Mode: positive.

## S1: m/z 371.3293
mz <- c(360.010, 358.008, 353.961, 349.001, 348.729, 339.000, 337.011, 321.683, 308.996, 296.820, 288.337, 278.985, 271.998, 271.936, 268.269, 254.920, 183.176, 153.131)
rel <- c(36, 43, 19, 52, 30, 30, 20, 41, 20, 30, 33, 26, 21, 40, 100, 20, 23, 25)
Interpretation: Ion formula probably C21H43N2O3+. This scan alone may not settle the call. Some main peaks are unassigned, so the spectrum may be mixed. RT = 5.3 min

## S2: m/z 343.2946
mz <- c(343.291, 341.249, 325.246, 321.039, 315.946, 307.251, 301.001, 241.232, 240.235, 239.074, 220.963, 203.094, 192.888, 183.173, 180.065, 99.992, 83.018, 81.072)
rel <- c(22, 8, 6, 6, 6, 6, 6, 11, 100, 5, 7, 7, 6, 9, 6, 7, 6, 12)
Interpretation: Composition C19H39N2O3+; not identified further. This scan alone may not settle the call. Some main peaks are unassigned, so the spectrum may be mixed. RT = 4.6 min

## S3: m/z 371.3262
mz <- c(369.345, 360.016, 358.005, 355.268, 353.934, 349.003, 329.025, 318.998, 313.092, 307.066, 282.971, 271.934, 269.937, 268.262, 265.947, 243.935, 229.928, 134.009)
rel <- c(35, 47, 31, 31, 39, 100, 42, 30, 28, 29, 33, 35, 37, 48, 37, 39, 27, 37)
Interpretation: Ion formula probably C21H43N2O3+. This scan alone may not settle the call. Some main peaks are unassigned, so the spectrum may be mixed. RT = 5.3 min

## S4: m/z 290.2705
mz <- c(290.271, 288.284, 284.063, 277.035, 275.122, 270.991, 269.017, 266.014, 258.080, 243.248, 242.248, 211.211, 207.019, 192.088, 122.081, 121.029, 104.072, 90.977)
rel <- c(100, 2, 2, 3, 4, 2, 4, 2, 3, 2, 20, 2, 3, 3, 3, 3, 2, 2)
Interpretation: Ion formula probably C16H36NO3+. This scan alone may not settle the call. RT = 4.7 min

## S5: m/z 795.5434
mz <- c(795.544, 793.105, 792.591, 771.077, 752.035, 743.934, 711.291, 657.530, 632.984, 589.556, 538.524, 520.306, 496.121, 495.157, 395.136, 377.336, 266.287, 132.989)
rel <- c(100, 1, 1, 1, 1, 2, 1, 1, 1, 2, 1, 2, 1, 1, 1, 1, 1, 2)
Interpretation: Ion formula probably C39H80NaO14+. Another ion of the same compound would help confirm this. RT = 5.7 min

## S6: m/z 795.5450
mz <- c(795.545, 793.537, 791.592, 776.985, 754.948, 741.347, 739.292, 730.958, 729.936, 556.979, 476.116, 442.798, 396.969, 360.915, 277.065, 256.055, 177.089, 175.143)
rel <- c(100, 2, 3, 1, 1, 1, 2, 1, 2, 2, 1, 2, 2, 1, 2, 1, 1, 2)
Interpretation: Ion formula probably C39H80NaO14+. Another ion of the same compound would help confirm this. RT = 5.7 min

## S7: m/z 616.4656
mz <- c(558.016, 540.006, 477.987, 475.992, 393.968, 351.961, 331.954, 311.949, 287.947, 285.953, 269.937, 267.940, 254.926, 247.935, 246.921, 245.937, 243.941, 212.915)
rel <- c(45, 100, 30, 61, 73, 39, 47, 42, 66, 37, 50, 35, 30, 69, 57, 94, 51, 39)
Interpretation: Ion formula probably C30H66NO11+. This scan alone may not settle the call. Some main peaks are unassigned, so the spectrum may be mixed. RT = 4.9 min

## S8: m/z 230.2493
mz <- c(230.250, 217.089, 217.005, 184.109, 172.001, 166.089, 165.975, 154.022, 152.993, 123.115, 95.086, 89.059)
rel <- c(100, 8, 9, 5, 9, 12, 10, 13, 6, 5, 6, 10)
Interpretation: Ion formula probably C14H32NO+. This scan alone may not settle the call. RT = 4.6 min

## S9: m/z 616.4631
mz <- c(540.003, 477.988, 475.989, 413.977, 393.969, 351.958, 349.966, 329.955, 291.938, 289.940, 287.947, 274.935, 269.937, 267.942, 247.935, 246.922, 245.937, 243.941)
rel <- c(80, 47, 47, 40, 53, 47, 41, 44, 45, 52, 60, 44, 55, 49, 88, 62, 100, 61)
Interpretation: Ion formula probably C30H66NO11+. This scan alone may not settle the call. Some main peaks are unassigned, so the spectrum may be mixed. RT = 4.9 min

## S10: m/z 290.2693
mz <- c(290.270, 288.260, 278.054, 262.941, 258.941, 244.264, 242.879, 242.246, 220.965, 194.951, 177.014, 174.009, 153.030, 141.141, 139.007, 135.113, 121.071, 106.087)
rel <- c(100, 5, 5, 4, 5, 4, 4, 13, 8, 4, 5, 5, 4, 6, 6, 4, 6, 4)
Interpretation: Ion formula probably C16H36NO3+. RT = 4.7 min

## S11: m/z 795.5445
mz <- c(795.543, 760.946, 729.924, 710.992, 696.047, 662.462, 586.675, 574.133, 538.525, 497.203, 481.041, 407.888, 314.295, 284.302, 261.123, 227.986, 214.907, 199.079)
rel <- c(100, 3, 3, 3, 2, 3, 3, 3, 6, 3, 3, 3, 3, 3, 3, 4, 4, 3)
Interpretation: Ion formula probably C39H80NaO14+. Another ion of the same compound would help confirm this. RT = 5.7 min

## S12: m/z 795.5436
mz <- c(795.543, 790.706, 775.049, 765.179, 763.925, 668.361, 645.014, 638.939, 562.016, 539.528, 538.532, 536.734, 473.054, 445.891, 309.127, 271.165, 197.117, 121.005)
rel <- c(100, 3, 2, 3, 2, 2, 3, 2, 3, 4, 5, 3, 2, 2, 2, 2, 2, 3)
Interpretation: Ion formula probably C39H80NaO14+. Another ion of the same compound would help confirm this. RT = 5.7 min

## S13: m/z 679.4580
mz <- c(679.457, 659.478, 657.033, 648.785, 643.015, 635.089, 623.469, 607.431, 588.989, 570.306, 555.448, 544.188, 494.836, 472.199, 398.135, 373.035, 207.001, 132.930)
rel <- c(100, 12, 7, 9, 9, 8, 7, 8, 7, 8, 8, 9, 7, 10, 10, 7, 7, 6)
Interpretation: Ion formula probably C33H68NaO12+. Another ion of the same compound would help confirm this. RT = 5.1 min

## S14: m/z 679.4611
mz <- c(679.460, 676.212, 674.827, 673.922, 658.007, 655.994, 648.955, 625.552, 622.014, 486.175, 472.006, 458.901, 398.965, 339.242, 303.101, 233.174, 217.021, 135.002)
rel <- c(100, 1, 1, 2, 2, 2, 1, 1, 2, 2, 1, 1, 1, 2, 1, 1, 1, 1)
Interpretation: Ion formula probably C33H68NaO12+. Another ion of the same compound would help confirm this. RT = 5.2 min

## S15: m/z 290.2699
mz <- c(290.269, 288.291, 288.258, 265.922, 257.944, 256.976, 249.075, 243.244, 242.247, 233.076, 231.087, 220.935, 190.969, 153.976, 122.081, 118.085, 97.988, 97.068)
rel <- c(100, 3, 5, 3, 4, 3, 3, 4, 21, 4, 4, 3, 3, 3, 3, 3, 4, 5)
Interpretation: Ion formula probably C16H36NO3+. This scan alone may not settle the call. RT = 4.7 min

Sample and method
MS platform: impact
Run type: blank
Method: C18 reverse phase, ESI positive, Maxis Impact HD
Data set: Malawi Legume Study
Tags: Stool, metabolomics
